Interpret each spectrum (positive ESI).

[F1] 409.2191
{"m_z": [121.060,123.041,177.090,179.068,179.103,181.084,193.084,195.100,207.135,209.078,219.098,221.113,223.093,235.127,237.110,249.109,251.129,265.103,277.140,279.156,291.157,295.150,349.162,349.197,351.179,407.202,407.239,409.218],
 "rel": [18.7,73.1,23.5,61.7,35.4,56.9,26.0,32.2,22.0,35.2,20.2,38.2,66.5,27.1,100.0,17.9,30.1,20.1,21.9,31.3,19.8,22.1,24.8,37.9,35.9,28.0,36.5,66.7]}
Tentative composition C20H34NaO7+. This spectrum alone may not be enough to confirm it. Estimated probability 0.52. Eluted at 11.4 min.
Peak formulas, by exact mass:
409.218 = C20H34NaO7+ (precursor)
349.197 = C18H30NaO5+ (C2H4O2 lost)
349.162 = C17H26NaO6+ (C3H8O lost)
291.157 = C15H24NaO4+ (C5H10O3 lost)
279.156 = C14H24NaO4+ (C6H10O3 lost)
277.140 = C14H22NaO4+ (C6H12O3 lost)
265.103 = C12H18NaO5+ (C8H16O2 lost)
251.129 = C14H19O4+ (C6H15NaO3 lost)
249.109 = C12H18NaO4+ (C8H16O3 lost)
219.098 = C11H16NaO3+ (C9H18O4 lost)
207.135 = C11H20NaO2+

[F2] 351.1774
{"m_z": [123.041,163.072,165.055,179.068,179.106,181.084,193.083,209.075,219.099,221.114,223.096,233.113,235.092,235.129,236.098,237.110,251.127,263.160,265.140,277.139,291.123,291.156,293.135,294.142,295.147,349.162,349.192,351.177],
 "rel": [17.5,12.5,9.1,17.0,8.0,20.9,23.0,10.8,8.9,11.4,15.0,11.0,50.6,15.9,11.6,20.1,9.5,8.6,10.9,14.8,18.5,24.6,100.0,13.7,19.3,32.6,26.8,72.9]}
Likely formula C17H28O6 ([M+Na]+, ion C17H28NaO6+). Estimated probability 0.82. Eluted at 11.4 min.
Peak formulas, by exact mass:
351.177 = C17H28NaO6+ (precursor)
293.135 = C14H22NaO5+ (C3H6O lost)
291.156 = C15H24NaO4+ (C2H4O2 lost)
265.140 = C13H22NaO4+ (C4H6O2 lost)
263.160 = C14H24NaO3+ (C3H4O3 lost)
235.092 = C11H16NaO4+ (C6H12O2 lost)
233.113 = C12H18NaO3+ (C5H10O3 lost)
221.114 = C11H18NaO3+ (C6H10O3 lost)
219.099 = C11H16NaO3+ (C6H12O3 lost)
179.106 = C11H15O2+ (C6H13NaO4 lost)

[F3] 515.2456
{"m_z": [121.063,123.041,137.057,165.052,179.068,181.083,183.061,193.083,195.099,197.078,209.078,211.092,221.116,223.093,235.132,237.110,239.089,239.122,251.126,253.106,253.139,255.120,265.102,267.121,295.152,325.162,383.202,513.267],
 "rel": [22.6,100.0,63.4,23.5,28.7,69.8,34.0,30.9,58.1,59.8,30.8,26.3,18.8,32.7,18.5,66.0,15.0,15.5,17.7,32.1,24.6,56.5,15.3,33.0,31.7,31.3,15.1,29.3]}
Tentative composition C21H35N6O9+. This spectrum alone may not be enough to confirm it. Estimated probability 0.65. Eluted at 11.4 min.

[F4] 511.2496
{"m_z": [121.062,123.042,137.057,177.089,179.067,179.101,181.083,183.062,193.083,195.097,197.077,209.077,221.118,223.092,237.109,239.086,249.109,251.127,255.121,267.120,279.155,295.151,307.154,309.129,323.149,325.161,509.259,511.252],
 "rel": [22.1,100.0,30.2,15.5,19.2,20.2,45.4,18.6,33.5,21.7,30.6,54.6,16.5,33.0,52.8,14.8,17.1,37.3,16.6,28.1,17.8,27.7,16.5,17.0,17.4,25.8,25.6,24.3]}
Tentative composition C22H35N6O8+. This spectrum alone may not be enough to confirm it. Estimated probability 0.64. Eluted at 11.5 min.
Candidates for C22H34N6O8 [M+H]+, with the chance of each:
CC(NC(=O)C1CCCN1C(=O)CNC(=O)C1CC(O)CN1C(=O)C1CCCN1C(=O)CN)C(=O)O: 0.39
not listed: 0.61
Peak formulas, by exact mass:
511.252 = C22H35N6O8+ (precursor)
221.118 = C13H17O3+

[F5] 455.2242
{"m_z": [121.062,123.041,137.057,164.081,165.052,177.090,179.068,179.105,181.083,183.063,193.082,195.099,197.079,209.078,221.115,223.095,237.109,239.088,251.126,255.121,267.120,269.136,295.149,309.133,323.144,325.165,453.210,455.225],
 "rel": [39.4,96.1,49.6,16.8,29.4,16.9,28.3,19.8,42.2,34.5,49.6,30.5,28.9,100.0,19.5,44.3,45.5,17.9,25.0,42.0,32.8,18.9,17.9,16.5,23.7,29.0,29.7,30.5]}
Likely formula C21H36O9 ([M+Na]+, ion C21H36NaO9+). This scan alone may not settle the call. Estimated probability 0.72. Eluted at 11.5 min.
Peak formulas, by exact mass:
455.225 = C21H36NaO9+ (precursor)
323.144 = C15H24NaO6+ (C6H12O3 lost)
309.133 = C14H22NaO6+ (C7H14O3 lost)
269.136 = C12H22NaO5+ (C9H14O4 lost)
239.088 = C10H16NaO5+
221.115 = C11H18NaO3+

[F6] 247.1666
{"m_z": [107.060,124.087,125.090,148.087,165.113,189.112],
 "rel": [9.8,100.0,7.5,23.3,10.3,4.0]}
Tentative composition C12H19N6+. Estimated probability 0.74. Eluted at 11.5 min.
Peak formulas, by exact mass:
165.113 = C8H13N4+ (C4H6N2 lost)
148.087 = C8H10N3+ (C4H9N3 lost)
124.087 = C6H10N3+ (C6H9N3 lost)
107.060 = C6H7N2+ (C6H12N4 lost)

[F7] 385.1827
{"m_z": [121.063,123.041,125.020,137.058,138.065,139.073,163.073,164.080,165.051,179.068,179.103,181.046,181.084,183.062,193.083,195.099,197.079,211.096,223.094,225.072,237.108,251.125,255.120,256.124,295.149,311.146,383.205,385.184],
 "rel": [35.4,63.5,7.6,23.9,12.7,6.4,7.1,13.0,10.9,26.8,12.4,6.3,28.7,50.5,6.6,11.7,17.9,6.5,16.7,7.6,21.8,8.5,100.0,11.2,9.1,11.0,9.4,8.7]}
Tentative composition C17H30NaO8+. Estimated probability 0.60. Eluted at 11.5 min.
Peak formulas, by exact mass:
385.184 = C17H30NaO8+ (precursor)
311.146 = C14H24NaO6+ (C3H6O2 lost)
251.125 = C12H20NaO4+ (C5H10O4 lost)
225.072 = C9H14NaO5+ (C8H16O3 lost)
211.096 = C11H15O4+ (C6H15NaO4 lost)
181.046 = C7H10NaO4+
179.103 = C9H16NaO2+
139.073 = C6H12NaO2+
125.020 = C4H6NaO3+

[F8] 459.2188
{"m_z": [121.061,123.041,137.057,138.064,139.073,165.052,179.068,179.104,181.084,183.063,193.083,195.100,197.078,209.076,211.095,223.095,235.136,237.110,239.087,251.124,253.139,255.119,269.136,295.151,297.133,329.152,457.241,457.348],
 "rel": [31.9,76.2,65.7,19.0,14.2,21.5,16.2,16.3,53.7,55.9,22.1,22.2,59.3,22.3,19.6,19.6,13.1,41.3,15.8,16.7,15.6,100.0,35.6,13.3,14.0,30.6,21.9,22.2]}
Tentative composition C20H36NaO10+. This ion alone may not settle the call. Estimated probability 0.74. Eluted at 11.5 min.
Peak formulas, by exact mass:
297.133 = C13H22NaO6+ (C7H14O4 lost)
269.136 = C12H22NaO5+ (C8H14O5 lost)
251.124 = C12H20NaO4+
211.095 = C9H16NaO4+
179.104 = C9H16NaO2+
139.073 = C6H12NaO2+

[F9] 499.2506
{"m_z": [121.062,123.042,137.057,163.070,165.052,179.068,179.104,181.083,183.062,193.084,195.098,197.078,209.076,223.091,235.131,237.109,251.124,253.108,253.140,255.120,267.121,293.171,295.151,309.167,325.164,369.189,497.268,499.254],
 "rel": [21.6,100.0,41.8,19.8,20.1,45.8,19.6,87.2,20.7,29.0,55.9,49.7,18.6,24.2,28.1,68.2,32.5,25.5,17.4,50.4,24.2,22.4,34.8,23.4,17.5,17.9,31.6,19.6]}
Tentative composition C23H40NaO10+. This scan alone may not settle the call. Estimated probability 0.73. Eluted at 11.5 min.
Peak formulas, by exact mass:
499.254 = C23H40NaO10+ (precursor)
309.167 = C15H26NaO5+ (C8H14O5 lost)
293.171 = C15H26NaO4+
253.140 = C12H22NaO4+
253.108 = C13H17O5+
251.124 = C12H20NaO4+
179.104 = C9H16NaO2+

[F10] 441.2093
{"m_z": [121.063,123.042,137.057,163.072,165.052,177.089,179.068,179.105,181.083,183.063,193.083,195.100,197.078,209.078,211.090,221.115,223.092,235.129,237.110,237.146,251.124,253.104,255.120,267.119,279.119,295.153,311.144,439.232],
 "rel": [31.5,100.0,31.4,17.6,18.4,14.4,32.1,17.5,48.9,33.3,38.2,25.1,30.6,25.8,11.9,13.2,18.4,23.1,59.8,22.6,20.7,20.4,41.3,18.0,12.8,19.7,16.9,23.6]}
Likely formula C20H34O9 ([M+Na]+, ion C20H34NaO9+). This scan alone may not settle the call. Estimated probability 0.74. Eluted at 11.6 min.
Peak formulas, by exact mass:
279.119 = C13H20NaO5+ (C7H14O4 lost)
253.104 = C11H18NaO5+ (C9H16O4 lost)
251.124 = C12H20NaO4+ (C8H14O5 lost)
237.146 = C12H22NaO3+
221.115 = C11H18NaO3+
179.105 = C9H16NaO2+

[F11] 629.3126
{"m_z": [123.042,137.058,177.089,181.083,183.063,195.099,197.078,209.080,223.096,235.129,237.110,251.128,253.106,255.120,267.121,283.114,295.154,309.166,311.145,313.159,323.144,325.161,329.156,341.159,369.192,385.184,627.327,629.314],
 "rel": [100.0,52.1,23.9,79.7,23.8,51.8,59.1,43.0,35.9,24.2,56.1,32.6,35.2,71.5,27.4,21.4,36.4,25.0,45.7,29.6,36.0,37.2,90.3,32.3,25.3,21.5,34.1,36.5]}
Tentative formulas, best first: C29H50NaO13+ 0.09. Eluted at 11.7 min.

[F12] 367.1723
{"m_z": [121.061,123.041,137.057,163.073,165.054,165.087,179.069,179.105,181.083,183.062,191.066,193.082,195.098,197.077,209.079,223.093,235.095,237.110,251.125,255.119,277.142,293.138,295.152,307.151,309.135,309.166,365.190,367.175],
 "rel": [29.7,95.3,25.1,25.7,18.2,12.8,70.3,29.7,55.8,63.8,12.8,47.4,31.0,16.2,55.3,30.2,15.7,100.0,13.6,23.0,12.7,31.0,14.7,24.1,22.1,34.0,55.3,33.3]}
Likely formula C17H28O7 ([M+Na]+, ion C17H28NaO7+). This scan alone may not settle the call. Estimated probability 0.77. Eluted at 11.7 min.
Peak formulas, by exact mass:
367.175 = C17H28NaO7+ (precursor)
309.166 = C15H26NaO5+ (C2H2O2 lost)
307.151 = C15H24NaO5+ (C2H4O2 lost)
251.125 = C12H20NaO4+ (C5H8O3 lost)
235.095 = C11H16NaO4+ (C6H12O3 lost)
179.105 = C9H16NaO2+ (C8H12O5 lost)

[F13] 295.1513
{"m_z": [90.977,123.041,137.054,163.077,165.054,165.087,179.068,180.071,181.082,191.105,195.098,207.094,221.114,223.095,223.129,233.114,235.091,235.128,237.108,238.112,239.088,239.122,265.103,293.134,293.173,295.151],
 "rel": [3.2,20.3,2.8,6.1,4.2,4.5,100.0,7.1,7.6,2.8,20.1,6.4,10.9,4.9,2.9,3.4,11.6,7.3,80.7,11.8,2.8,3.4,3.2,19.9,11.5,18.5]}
Tentative composition C14H24NaO5+. Estimated probability 0.80. Eluted at 11.8 min.
Candidates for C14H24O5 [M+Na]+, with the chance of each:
1,2-bis[(4S)-2,2-dimethyl-1,3-dioxolan-4-yl]but-3-en-2-ol, C=CC(O)(CC1COC(C)(C)O1)C1COC(C)(C)O1: 0.16
not listed: 0.84
Peak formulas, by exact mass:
221.114 = C11H18NaO3+ (C3H6O2 lost)
165.087 = C8H14NaO2+ (C6H10O3 lost)

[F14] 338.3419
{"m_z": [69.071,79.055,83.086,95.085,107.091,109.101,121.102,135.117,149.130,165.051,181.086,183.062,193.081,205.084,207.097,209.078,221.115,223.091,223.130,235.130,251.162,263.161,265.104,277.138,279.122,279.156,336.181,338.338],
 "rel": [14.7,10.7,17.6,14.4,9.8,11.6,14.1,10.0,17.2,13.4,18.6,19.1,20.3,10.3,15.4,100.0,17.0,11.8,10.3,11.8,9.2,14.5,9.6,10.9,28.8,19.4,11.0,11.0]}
Tentative composition C22H44NO+. This spectrum alone may not be enough to confirm it. Much of the strong signal is not assigned to this ion. Eluted at 11.8 min.

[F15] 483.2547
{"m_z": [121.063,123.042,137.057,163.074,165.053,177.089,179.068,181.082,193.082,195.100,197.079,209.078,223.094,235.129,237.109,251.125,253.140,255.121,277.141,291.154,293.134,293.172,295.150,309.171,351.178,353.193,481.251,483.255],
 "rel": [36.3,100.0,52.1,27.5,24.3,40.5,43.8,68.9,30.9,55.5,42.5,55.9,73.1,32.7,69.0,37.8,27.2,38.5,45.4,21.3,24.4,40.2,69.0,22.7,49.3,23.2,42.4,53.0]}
No annotation. Eluted at 11.8 min.

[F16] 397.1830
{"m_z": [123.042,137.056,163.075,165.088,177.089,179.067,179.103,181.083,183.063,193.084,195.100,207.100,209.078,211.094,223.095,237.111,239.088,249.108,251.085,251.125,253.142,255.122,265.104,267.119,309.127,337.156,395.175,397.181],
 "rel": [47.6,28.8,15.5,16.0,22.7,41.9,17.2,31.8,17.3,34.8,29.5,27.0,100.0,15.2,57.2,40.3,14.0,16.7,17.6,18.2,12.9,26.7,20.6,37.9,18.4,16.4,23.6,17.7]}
Likely formula C18H30O8 ([M+Na]+, ion C18H30NaO8+). This scan alone may not settle the call. Estimated probability 0.84. Eluted at 11.8 min.
Peak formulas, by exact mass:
265.104 = C12H18NaO5+ (C6H12O3 lost)
251.125 = C12H20NaO4+ (C6H10O4 lost)
249.108 = C12H18NaO4+ (C6H12O4 lost)
239.088 = C10H16NaO5+ (C8H14O3 lost)
211.094 = C9H16NaO4+ (C9H14O4 lost)
165.088 = C8H14NaO2+

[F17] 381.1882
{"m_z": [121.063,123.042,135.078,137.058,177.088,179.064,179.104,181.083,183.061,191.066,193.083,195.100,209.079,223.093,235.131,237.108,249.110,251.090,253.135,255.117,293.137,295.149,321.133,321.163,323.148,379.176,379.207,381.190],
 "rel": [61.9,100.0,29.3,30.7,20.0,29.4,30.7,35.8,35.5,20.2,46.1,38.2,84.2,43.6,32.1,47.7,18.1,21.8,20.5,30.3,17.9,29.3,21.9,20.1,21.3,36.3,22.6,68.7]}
Likely formula C18H30O7 ([M+Na]+, ion C18H30NaO7+). This scan alone may not settle the call. Estimated probability 0.88. Eluted at 11.9 min.
Peak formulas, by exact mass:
381.190 = C18H30NaO7+ (precursor)
321.133 = C15H22NaO6+ (C3H8O lost)
251.090 = C11H16NaO5+ (C7H14O2 lost)
249.110 = C12H18NaO4+ (C6H12O3 lost)
179.104 = C9H16NaO2+
135.078 = C7H12NaO+

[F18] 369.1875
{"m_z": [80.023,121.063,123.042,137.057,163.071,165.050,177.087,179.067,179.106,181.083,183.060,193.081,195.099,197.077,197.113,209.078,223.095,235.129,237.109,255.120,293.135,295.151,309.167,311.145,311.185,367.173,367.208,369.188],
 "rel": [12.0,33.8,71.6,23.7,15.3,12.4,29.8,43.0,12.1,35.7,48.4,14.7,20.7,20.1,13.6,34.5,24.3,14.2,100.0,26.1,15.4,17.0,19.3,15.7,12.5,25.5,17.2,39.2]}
Tentative composition C17H30NaO7+. This ion alone may not settle the call. Estimated probability 0.64. Eluted at 11.9 min.
Peak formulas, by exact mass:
369.188 = C17H30NaO7+ (precursor)
311.145 = C14H24NaO6+ (C3H6O lost)
309.167 = C15H26NaO5+ (C2H4O2 lost)
293.135 = C14H22NaO5+ (C3H8O2 lost)
197.113 = C9H18NaO3+ (C8H12O4 lost)
179.106 = C11H15O2+ (C6H15NaO5 lost)

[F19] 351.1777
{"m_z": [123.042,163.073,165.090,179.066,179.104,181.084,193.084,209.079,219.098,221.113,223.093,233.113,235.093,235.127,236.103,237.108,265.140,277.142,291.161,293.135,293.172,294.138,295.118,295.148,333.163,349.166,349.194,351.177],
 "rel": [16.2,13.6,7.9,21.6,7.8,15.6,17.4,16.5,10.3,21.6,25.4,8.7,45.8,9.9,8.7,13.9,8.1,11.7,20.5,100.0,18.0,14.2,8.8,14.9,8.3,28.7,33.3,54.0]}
Likely formula C17H28O6 ([M+Na]+, ion C17H28NaO6+). Estimated probability 0.82. Eluted at 12.0 min.
Peak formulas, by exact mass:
351.177 = C17H28NaO6+ (precursor)
295.118 = C13H20NaO6+ (C4H8 lost)
293.172 = C15H26NaO4+ (C2H2O2 lost)
293.135 = C14H22NaO5+ (C3H6O lost)
291.161 = C17H23O4+ (H5NaO2 lost)
265.140 = C13H22NaO4+ (C4H6O2 lost)
235.093 = C11H16NaO4+ (C6H12O2 lost)
219.098 = C11H16NaO3+ (C6H12O3 lost)
179.104 = C9H16NaO2+ (C8H12O4 lost)
165.090 = C8H14NaO2+ (C9H14O4 lost)

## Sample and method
Source: Ceratotherium simum simum
Mass spectrometer: maXis
Preparation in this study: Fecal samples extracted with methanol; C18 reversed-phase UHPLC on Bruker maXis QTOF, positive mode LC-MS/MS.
Extract: methanol
Method: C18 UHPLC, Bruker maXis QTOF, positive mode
Material: feces
Dataset: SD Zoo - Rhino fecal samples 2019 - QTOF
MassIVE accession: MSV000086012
